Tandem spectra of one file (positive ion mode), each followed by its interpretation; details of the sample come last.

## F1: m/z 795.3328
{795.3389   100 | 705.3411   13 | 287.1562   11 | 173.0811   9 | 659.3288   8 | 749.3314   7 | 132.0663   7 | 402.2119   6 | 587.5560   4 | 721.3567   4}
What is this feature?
Mass differences fit CH2O2 to 749.3314. tR 1154 s.

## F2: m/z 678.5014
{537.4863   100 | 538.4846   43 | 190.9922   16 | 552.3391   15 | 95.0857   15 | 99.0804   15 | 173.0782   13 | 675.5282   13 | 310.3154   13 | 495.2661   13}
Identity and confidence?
Ion C36H73NO8P+, likely [M+H]+ of C36H72NO8P; structure open. Class: Glycerophospholipids. (p = 0.75). tR 1188 s.
Peak assignments: 95.0857 C7H11+; 99.0804 C6H11O+; 537.4863 C34H65O4+; 538.4846 C33H64NO4+

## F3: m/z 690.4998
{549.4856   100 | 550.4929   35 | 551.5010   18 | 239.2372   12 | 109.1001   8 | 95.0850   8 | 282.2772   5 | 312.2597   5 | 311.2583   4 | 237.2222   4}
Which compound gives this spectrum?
Ion C37H73NO8P+, likely [M+H]+ of C37H72NO8P; structure open. Class: Glycerophospholipids. (p = 0.94). tR 1144 s.
Peak assignments: 95.0850 C7H11+; 109.1001 C8H13+; 237.2222 C16H29O+; 239.2372 C16H31O+; 282.2772 C18H36NO+; 311.2583 C19H35O3+; 549.4856 C35H65O4+; 550.4929 C31H69NO4P+

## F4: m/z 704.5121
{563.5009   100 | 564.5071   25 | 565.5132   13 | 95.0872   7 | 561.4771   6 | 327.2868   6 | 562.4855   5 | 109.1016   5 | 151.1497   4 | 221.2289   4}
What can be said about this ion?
Fragments with one fitting formula: 95.0872 C7H11+. Candidate ion formulas, none certain: C41H70NO8+ (score 0.14, explains 100%). tR 1166 s.

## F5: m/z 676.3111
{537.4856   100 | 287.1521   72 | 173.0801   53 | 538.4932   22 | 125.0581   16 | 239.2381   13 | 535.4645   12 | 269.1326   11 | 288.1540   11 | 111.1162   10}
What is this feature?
Fragments with one fitting formula: 111.1162 C8H15+. tR 1150 s.

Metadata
Species named by the depositors: Colostethus panamansis
Acquired on: maXis
Sample metadata: setting: ventral skin; extract: ethyl acetate; medium: R2A broth
Dataset: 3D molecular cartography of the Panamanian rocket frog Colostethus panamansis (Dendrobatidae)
